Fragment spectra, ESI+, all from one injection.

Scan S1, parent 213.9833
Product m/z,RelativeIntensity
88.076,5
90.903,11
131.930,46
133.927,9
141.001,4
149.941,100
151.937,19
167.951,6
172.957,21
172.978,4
Likely inorganic or metal-containing ion. Estimated probability 0.80. Eluted at 274 s.

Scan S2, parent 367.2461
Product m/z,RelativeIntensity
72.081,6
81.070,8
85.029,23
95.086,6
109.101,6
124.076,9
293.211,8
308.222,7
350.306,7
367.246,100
Best ion formula, uncertain: C19H36NaO5+. This scan alone may not settle the call. Estimated probability 0.73. Eluted at 293 s.
Chance of each structure for C19H36O5 [M+Na]+: bempedoic acid, CC(C)(CCCCCC(O)CCCCCC(C)(C)C(=O)O)C(=O)O (0.18); not listed (0.82)

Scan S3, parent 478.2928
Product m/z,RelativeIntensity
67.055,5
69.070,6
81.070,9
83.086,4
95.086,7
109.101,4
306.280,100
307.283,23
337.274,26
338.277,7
Losses from the precursor: C2H8NO4P to 337.274. Tentatively GP-NAE 18:2, CCCCCC=CCC=CCCCCCCCC(=O)NCCOP(=O)(O)OCC(O)CO or a related isomer (C23H44NO7P, [M+H]+). Likely class: Glycerophospholipids. Estimated probability 0.57. Eluted at 297 s.
Chance of each structure for C23H44NO7P [M+H]+: GP-NAE 18:2, CCCCCC=CCC=CCCCCCCCC(=O)NCCOP(=O)(O)OCC(O)CO (0.57); not listed (0.43)

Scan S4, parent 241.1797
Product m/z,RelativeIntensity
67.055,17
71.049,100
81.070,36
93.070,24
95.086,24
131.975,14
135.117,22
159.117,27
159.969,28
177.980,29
Ion C14H25O3+, likely [M+H]+ of C14H24O3; structure open. Estimated probability 0.84. Eluted at 298 s.
Chance of each structure for C14H24O3 [M+H]+: methyl 12-methoxydodeca-9,11-dienoate, COC=CC=CCCCCCCCC(=O)OC (0.21); not listed (0.79)

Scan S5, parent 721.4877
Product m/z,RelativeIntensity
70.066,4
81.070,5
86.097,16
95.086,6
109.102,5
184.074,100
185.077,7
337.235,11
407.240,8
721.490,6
Low-mass fragments fit 95.086 C7H11+, 86.097 C5H12N+, 81.070 C6H9+. No formula scored well. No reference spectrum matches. Eluted at 329 s.

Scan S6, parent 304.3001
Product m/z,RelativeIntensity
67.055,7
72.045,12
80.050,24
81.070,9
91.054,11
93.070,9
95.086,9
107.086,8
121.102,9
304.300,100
Best ion formula, uncertain: C21H38N+. Estimated probability 0.80. Eluted at 330 s.

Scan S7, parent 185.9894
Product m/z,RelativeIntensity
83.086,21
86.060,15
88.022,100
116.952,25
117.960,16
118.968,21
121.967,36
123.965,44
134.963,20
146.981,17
Candidate ion formulas, none certain: C3H8NO4S2+, score 0.13. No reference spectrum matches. Eluted at 354 s.

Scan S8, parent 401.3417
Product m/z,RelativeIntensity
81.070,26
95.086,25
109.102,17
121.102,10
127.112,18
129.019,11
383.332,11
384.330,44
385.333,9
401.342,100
Losses from the precursor: H2O to 383.332. The ion is C27H45O2+. Likely class: Steroids and steroid derivatives. Estimated probability 1.00. Eluted at 362 s.

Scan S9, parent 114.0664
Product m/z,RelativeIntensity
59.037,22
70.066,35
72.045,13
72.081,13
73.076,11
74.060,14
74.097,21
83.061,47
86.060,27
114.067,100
The ion is C4H8N3O+. Possibly formed in the source. Eluted at 380 s.

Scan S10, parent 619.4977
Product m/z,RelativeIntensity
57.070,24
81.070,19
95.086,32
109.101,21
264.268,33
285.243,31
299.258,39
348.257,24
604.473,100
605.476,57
Low-mass fragments fit 109.101 C8H13+, 95.086 C7H11+, 81.070 C6H9+, 57.070 C4H9+. No formula scored well. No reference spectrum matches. Eluted at 412 s.

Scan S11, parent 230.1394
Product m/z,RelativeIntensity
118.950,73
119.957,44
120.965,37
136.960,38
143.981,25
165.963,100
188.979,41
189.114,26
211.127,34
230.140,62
No formula scored well. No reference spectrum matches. Eluted at 457 s.

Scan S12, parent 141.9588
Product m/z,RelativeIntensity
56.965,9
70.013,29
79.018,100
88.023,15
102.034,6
No formula scored well. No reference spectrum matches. Eluted at 466 s.

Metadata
Organism: Mus musculus
Mass spectrometer: Q-Exactive
Genotype: Apoe knockout
Material: feces
Data set: ApoEKO IHC mousegut
MassIVE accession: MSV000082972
